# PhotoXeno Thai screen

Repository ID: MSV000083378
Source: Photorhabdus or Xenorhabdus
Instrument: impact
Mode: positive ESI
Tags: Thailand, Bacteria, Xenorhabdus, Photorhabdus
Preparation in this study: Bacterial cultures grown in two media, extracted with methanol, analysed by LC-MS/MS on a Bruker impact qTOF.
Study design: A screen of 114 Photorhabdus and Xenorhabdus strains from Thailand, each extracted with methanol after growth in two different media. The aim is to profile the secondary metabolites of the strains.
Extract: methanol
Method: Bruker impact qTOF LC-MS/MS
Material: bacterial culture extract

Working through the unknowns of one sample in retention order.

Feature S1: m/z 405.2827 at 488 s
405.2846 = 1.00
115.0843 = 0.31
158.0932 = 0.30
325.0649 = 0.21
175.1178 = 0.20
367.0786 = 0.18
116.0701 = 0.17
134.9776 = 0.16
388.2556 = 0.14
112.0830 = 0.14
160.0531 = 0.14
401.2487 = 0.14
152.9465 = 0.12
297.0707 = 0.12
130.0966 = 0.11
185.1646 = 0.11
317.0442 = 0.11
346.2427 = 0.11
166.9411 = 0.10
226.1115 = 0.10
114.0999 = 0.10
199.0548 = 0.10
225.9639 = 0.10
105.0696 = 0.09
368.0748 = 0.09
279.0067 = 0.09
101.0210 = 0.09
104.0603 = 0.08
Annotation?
Ion formula probably C22H37N4O3+. A better scan would help confirm this.

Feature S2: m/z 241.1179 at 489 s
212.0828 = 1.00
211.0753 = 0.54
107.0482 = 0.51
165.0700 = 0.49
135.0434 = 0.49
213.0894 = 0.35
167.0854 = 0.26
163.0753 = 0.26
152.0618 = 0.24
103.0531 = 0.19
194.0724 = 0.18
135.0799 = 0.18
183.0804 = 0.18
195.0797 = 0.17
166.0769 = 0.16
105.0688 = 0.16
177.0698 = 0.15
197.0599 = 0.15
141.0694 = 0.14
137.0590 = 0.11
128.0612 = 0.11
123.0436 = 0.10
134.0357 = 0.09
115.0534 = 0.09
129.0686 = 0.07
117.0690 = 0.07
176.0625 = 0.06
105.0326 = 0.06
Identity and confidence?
Ion formula probably C16H17O2+. Possibly formed in the source. (p = 0.66).
Assigned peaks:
- 103.0531: C8H7+
- 105.0326: C7H5O+
- 105.0688: C8H9+
- 107.0482: C7H7O+
- 115.0534: C9H7+
- 117.0690: C9H9+
- 123.0436: C7H7O2+
- 129.0686: C10H9+
- 135.0434: C8H7O2+
- 135.0799: C9H11O+
- 137.0590: C8H9O2+
- 141.0694: C11H9+
- 163.0753: C10H11O2+ loss of C6H6
- 165.0700: C13H9+ loss of C3H8O2
- 167.0854: C13H11+ loss of C3H6O2
- 177.0698: C14H9+ loss of C2H8O2
- 183.0804: C13H11O+ loss of C3H6O
- 195.0797: C14H11O+ loss of C2H6O
- 197.0599: C13H9O2+ loss of C3H8
- 211.0753: C14H11O2+ loss of C2H6
- 213.0894: C14H13O2+ loss of C2H4

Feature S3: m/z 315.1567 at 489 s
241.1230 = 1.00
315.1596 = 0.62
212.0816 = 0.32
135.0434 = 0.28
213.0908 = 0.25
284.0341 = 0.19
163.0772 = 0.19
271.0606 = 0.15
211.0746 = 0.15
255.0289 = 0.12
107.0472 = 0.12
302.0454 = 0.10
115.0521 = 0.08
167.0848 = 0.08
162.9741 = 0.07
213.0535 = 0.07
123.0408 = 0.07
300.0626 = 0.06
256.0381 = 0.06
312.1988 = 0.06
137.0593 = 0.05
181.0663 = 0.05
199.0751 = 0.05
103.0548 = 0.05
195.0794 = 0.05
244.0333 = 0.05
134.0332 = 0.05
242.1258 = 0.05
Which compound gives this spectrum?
Ion formula probably C19H23O4+. (p = 0.83).
Ranked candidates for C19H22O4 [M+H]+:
- 5% CCOc1cc(C(c2ccccc2)C(C)C(=O)O)ccc1OC
- 4% methyl 3-(3-ethoxy-4-methoxyphenyl)-3-phenylpropanoate, CCOc1cc(C(CC(=O)OC)c2ccccc2)ccc1OC
- 3% COC(=O)CCc1cc(C)c(Oc2ccc(OC)cc2)c(C)c1
- 88% none of these
Assigned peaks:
- 103.0548: C8H7+
- 107.0472: C7H7O+
- 115.0521: C9H7+
- 135.0434: C8H7O2+
- 137.0593: C8H9O2+
- 167.0848: C13H11+
- 195.0794: C14H11O+
- 199.0751: C13H11O2+
- 211.0746: C14H11O2+
- 213.0535: C13H9O3+
- 213.0908: C14H13O2+
- 241.1230: C16H17O2+ loss of C3H6O2
- 315.1596: C19H23O4+ precursor

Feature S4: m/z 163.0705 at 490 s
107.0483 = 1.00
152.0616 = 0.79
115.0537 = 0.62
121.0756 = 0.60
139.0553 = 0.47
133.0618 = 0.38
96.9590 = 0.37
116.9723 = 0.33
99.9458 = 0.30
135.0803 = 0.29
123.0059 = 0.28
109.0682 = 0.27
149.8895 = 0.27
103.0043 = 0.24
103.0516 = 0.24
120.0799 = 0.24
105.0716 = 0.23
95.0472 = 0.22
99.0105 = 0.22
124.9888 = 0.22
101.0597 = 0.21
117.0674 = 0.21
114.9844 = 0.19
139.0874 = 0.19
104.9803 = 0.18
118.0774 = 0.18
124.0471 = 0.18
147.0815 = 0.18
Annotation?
Formula: undetermined. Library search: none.

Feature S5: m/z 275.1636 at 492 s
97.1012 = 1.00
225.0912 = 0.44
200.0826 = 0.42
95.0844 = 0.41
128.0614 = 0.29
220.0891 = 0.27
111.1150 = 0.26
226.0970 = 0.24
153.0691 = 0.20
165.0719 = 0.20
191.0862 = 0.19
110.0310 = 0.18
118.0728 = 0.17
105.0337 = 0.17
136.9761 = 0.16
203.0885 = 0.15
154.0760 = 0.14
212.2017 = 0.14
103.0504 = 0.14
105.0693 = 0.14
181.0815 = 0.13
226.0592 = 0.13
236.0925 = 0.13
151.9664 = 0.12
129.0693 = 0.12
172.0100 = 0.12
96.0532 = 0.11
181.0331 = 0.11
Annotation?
Ion formula probably C17H23O3+.

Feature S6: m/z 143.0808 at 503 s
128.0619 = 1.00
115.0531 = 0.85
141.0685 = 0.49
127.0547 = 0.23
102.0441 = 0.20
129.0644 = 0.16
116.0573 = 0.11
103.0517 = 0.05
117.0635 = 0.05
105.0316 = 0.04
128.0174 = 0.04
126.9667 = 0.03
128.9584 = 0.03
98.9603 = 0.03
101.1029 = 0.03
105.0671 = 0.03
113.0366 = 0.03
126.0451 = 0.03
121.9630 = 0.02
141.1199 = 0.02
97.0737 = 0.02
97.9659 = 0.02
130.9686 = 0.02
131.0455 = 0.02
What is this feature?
Ion formula probably C6H11N2O2+. Much of the strong signal is not assigned to this ion.

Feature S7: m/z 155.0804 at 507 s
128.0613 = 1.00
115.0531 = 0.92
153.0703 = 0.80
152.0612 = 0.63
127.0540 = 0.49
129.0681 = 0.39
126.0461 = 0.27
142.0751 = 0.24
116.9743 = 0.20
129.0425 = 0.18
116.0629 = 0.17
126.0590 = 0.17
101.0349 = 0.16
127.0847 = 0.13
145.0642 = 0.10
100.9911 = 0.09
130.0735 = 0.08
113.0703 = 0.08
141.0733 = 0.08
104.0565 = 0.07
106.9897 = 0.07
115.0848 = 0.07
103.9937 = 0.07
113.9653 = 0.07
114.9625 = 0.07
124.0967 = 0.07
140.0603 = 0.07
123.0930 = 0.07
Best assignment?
Mass differences fit CO to 127.0847. Low-mass fragments fit 115.0848 C5H11N2O+. Formula: undetermined. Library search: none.

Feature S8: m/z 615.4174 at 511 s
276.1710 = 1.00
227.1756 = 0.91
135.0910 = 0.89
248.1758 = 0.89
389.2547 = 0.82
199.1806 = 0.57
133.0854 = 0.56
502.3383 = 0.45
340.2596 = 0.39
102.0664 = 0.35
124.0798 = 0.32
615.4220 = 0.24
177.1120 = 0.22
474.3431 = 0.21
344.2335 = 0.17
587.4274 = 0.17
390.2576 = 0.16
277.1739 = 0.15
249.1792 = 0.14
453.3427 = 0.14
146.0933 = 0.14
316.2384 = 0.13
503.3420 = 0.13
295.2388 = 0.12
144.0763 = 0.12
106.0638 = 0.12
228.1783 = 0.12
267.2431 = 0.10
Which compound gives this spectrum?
[M+H]+ of C33H54N6O5; probably GameXPeptide F, CC(C)CC1NC(=O)C(Cc2ccc(N)cc2)NC(=O)C(CC(C)C)NC(=O)C(CC(C)C)NC(=O)C(CC(C)C)NC1=O or a near isomer. Likely class: Carboxylic acids and derivatives. (p = 0.71).
Ranked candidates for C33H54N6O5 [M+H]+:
- 71% GameXPeptide F, CC(C)CC1NC(=O)C(Cc2ccc(N)cc2)NC(=O)C(CC(C)C)NC(=O)C(CC(C)C)NC(=O)C(CC(C)C)NC1=O
- 29% none of these
Assigned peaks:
- 102.0664: C3H8N3O+
- 106.0638: C7H8N+
- 135.0910: C8H11N2+
- 144.0763: C5H10N3O2+
- 199.1806: C11H23N2O+
- 248.1758: C14H22N3O+
- 267.2431: C16H31N2O+
- 316.2384: C19H30N3O+
- 344.2335: C20H30N3O2+
- 389.2547: C21H33N4O3+
- 587.4274: C32H55N6O4+ loss of CO
- 615.4220: C33H55N6O5+ precursor

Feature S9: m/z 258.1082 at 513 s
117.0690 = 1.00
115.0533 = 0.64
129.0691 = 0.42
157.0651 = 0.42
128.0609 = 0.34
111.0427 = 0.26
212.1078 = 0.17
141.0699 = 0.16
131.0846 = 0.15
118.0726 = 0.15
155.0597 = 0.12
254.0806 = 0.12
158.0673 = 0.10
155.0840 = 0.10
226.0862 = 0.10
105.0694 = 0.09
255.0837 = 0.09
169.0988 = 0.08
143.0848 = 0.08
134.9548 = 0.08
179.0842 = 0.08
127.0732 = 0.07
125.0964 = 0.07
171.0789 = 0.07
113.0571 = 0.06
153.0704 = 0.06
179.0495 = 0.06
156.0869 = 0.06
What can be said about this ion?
Ranked ion formulas (unconfirmed): C15H16NO3+, score 0.31; C8H21NO6P+, score 0.23. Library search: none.

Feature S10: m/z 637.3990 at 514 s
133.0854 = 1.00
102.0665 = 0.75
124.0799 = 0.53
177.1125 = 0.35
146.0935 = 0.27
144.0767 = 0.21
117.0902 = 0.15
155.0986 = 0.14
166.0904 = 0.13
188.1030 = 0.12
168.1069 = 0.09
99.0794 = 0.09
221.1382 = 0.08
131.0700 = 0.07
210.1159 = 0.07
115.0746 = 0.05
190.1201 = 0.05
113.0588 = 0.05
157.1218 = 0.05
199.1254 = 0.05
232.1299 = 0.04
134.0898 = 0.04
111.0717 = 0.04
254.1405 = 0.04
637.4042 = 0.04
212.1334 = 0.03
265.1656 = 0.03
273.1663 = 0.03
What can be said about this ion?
[M+Na]+ of C33H54N6O5; a weak lead is GameXPeptide F, CC(C)CC1NC(=O)C(Cc2ccc(N)cc2)NC(=O)C(CC(C)C)NC(=O)C(CC(C)C)NC(=O)C(CC(C)C)NC1=O or something close to it. This ion alone may not settle the call. (p = 0.66).
Assigned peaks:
- 99.0794: C6H11O+
- 102.0665: C3H8N3O+
- 113.0588: C6H9O2+
- 115.0746: C6H11O2+
- 117.0902: C6H13O2+
- 131.0700: C6H11O3+
- 146.0935: C8H13NNa+
- 157.1218: C9H17O2+
- 637.4042: C33H54N6NaO5+ precursor

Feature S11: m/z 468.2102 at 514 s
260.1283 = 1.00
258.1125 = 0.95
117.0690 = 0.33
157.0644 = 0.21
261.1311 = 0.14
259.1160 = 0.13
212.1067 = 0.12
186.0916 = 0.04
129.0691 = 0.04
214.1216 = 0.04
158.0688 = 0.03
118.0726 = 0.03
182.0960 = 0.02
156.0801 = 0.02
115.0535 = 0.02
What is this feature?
Ion formula probably C25H30N3O6+. (p = 0.51).
Ranked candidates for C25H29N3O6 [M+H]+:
- 19% CCOC(=O)C(CCc1ccccc1)N(N=O)C(C)C(=O)N1Cc2ccccc2CC1C(=O)O
- 81% none of these
Assigned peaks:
- 117.0690: C9H9+
- 129.0691: C10H9+
- 157.0644: C11H9O+
- 186.0916: C12H12NO+
- 212.1067: C14H14NO+
- 258.1125: C15H16NO3+
- 260.1283: C15H18NO3+

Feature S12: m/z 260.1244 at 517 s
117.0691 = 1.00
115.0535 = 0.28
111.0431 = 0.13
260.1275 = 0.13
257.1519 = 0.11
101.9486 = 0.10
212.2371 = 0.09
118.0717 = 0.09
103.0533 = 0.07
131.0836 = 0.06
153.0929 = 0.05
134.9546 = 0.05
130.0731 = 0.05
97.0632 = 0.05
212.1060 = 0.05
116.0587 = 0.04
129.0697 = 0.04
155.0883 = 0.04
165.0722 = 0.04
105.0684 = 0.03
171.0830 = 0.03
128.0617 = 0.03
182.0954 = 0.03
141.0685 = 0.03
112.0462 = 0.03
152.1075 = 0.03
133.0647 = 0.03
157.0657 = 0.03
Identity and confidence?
Ion formula probably C15H18NO3+. A better scan would help confirm this. (p = 0.65).
Assigned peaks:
- 97.0632: C6H9O+
- 103.0533: C8H7+
- 111.0431: C6H7O2+
- 115.0535: C9H7+
- 117.0691: C9H9+
- 129.0697: C10H9+
- 131.0836: C10H11+
- 212.1060: C14H14NO+ loss of CH4O2
- 260.1275: C15H18NO3+ precursor

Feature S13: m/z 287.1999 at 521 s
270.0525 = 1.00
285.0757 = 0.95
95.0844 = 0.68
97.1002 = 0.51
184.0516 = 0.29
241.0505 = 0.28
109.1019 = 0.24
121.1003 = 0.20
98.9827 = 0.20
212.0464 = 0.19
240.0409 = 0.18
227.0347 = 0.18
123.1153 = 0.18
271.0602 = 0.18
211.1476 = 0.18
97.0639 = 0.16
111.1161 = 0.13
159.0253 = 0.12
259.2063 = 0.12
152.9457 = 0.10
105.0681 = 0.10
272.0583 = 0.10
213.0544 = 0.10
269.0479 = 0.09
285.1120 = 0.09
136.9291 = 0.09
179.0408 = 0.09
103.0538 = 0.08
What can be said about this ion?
Mass differences fit CO to 259.2063. Low-mass fragments fit 111.1161 C8H15+, 109.1019 C8H13+, 97.1002 C7H13+. Formula: undetermined. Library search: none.

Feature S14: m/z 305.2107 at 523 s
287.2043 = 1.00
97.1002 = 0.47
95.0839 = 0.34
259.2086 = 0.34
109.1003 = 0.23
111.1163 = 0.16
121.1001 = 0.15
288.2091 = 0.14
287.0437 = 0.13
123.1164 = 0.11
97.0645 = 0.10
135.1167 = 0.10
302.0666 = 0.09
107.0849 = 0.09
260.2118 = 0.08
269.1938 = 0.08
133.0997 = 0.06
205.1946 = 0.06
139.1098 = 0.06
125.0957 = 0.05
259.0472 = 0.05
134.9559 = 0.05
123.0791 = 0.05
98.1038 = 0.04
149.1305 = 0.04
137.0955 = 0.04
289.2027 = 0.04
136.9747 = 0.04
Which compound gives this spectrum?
Ion formula probably C19H29O3+. A better scan would help confirm this. (p = 0.79).
Assigned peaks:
- 95.0839: C7H11+
- 97.0645: C6H9O+
- 97.1002: C7H13+
- 107.0849: C8H11+
- 109.1003: C8H13+
- 111.1163: C8H15+
- 121.1001: C9H13+
- 123.0791: C8H11O+
- 123.1164: C9H15+
- 125.0957: C8H13O+
- 133.0997: C10H13+
- 135.1167: C10H15+
- 139.1098: C9H15O+
- 149.1305: C11H17+
- 205.1946: C15H25+

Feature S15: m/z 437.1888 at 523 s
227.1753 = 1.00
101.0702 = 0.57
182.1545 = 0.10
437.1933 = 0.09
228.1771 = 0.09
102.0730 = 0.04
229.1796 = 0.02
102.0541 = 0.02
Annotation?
Ion formula probably C24H30NaO6+. This ion alone may not settle the call. (p = 0.76)
